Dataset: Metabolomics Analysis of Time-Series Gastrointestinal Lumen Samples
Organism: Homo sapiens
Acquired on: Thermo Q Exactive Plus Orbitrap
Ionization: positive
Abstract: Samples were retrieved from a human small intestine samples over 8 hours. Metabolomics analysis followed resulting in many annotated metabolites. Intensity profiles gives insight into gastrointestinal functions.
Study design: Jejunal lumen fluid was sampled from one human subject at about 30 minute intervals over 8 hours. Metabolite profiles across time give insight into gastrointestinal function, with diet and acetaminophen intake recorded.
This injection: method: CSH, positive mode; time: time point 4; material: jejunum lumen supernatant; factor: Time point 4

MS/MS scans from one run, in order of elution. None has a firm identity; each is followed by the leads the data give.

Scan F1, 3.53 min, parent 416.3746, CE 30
MZ: 92.075 intensity: 428;
MZ: 117.055 intensity: 566 annotation: C5H9O3+;
MZ: 119.086 intensity: 999 annotation: C9H11+;
MZ: 120.090 intensity: 577;
MZ: 147.065 intensity: 756 annotation: C6H11O4+;
MZ: 218.976 intensity: 427;
MZ: 254.269 intensity: 484
Identity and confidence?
Best ion formula, uncertain: C24H50NO4+. Class: Fatty Acyls. This scan alone may not settle the call.

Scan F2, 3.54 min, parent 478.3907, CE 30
MZ: 88.112 intensity: 999 annotation: C5H14N+
Which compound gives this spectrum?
Best ion formula, uncertain: C29H52NO4+.

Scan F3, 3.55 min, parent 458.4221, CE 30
MZ: 71.086 intensity: 53 annotation: C5H11+;
MZ: 88.112 intensity: 999 annotation: C5H14N+
What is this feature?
Best ion formula, uncertain: C27H56NO4+.
Chance of each structure for C27H55NO4 [M+H]+: CCCCC(=O)OCC(C)(CC)COC(CCC(C)(CC)NC(CC)CC)(OC)C(C)C, p=0.06; none of these, p=0.94

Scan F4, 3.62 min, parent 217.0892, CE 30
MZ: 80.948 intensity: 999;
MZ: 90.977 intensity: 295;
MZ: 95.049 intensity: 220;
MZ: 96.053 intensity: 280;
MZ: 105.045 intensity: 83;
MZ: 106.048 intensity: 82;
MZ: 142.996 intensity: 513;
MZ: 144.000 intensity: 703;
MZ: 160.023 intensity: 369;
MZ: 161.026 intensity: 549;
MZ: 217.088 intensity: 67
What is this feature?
Neutral losses: C4H8 to 161.026. Low-mass fragments fit 95.049 C6H7O+. Formula: undetermined. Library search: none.

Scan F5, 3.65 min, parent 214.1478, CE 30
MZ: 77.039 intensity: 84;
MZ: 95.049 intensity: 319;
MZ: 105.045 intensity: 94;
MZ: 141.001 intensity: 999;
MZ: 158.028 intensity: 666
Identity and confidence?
Formula: undetermined. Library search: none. The spectrum may be mixed.

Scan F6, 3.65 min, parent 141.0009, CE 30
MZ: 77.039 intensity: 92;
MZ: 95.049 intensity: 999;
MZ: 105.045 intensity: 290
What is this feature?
Composition C6H5O2S+; not identified further. Some main peaks are unassigned, so the spectrum may be mixed.

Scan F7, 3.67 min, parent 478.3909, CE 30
MZ: 88.112 intensity: 999 annotation: C5H14N+
What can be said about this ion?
Best ion formula, uncertain: C29H52NO4+.

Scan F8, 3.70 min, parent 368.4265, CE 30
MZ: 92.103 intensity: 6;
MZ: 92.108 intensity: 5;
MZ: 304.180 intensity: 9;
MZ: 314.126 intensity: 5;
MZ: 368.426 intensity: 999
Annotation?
Best ion formula, uncertain: C25H54N+.

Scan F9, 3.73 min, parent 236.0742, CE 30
MZ: 71.909 intensity: 51;
MZ: 95.050 intensity: 89 annotation: C6H7O+;
MZ: 104.071 intensity: 713;
MZ: 104.897 intensity: 53;
MZ: 127.061 intensity: 60;
MZ: 133.104 intensity: 71;
MZ: 141.001 intensity: 260 annotation: C6H5O2S+;
MZ: 171.120 intensity: 106;
MZ: 187.857 intensity: 57;
MZ: 196.815 intensity: 59;
MZ: 219.048 intensity: 999 annotation: C12H11O2S+;
MZ: 236.072 intensity: 104 annotation: precursor
Best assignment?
Best ion formula, uncertain: C12H14NO2S+. This ion alone may not settle the call.

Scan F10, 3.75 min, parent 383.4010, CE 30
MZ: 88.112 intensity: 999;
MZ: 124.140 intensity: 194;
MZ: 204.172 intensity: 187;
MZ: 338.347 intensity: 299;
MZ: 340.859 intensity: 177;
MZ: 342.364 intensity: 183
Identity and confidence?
Best ion formula, uncertain: C24H51N2O+. This scan alone may not settle the call.

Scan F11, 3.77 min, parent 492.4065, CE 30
MZ: 85.101 intensity: 93 annotation: C6H13+;
MZ: 102.128 intensity: 999 annotation: C6H16N+
Best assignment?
Best ion formula, uncertain: C30H54NO4+.

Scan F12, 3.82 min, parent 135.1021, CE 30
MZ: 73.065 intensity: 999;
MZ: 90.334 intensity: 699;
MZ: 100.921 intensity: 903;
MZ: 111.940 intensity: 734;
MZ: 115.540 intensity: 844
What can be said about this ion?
Ion C6H15O3+, likely [M+H]+ of C6H14O3; structure open. Some main peaks are unassigned, so the spectrum may be mixed.

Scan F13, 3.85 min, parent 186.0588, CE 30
MZ: 93.058 intensity: 13 annotation: C6H7N+•;
MZ: 106.066 intensity: 61 annotation: C7H8N+;
MZ: 168.048 intensity: 19 annotation: C8H10NOS+;
MZ: 186.059 intensity: 999 annotation: precursor
Annotation?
Best ion formula, uncertain: C8H12NO2S+. This scan alone may not settle the call.

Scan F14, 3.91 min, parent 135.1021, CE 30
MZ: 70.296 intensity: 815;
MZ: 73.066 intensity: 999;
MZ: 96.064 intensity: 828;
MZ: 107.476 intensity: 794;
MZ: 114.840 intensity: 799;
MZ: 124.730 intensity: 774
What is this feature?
Ion C6H15O3+, likely [M+H]+ of C6H14O3; structure open. Some main peaks are unassigned, so the spectrum may be mixed.

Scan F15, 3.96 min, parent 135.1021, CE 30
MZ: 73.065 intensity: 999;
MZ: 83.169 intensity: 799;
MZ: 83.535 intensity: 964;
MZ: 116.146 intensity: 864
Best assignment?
Composition C6H15O3+; not identified further. This scan alone may not settle the call. Some main peaks are unassigned, so the spectrum may be mixed.

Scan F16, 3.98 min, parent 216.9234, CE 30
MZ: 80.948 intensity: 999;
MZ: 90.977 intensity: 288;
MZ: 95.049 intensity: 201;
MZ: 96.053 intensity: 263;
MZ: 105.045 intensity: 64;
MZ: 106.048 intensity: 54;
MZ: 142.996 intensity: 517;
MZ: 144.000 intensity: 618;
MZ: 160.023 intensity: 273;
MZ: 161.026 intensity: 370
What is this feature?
Probably not a sample metabolite as such: salt cluster ion, C2O2ClF3Na3+. The spectrum may be mixed.

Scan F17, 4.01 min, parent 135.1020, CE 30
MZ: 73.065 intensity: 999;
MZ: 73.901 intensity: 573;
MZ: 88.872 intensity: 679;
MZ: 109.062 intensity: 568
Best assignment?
Ion C6H15O3+, likely [M+H]+ of C6H14O3; structure open. Some main peaks are unassigned, so the spectrum may be mixed.

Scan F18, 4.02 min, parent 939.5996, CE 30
MZ: 219.175 intensity: 53 annotation: C15H23O+ from *Cc1cc(C(C)(C)C)c(O)c(C(C)(C)C)c1;
MZ: 234.887 intensity: 14;
MZ: 234.917 intensity: 6;
MZ: 631.397 intensity: 14 annotation: C38H56NaO6+;
MZ: 661.410 intensity: 31 annotation: C39H58NaO7+;
MZ: 939.599 intensity: 999 annotation: precursor
Annotation?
Likely CC(C)(C)c1cc(CCC(=O)OCC(CO)(COC(=O)CCc2cc(C(C)(C)C)c(O)c(C(C)(C)C)c2)COC(=O)CCc2cc(C(C)(C)C)c(O)c(C(C)(C)C)c2)cc(C(C)(C)C)c1O (C56H84O10, [M+Na]+).
Chance of each structure for C56H84O10 [M+Na]+: CC(C)(C)c1cc(CCC(=O)OCC(CO)(COC(=O)CCc2cc(C(C)(C)C)c(O)c(C(C)(C)C)c2)COC(=O)CCc2cc(C(C)(C)C)c(O)c(C(C)(C)C)c2)cc(C(C)(C)C)c1O, p=0.72; none of these, p=0.28

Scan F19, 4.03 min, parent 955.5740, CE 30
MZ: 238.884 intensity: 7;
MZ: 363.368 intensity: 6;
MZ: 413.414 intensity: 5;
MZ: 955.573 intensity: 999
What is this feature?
Best ion formula, uncertain: C56H84KO10+. This ion alone may not settle the call.
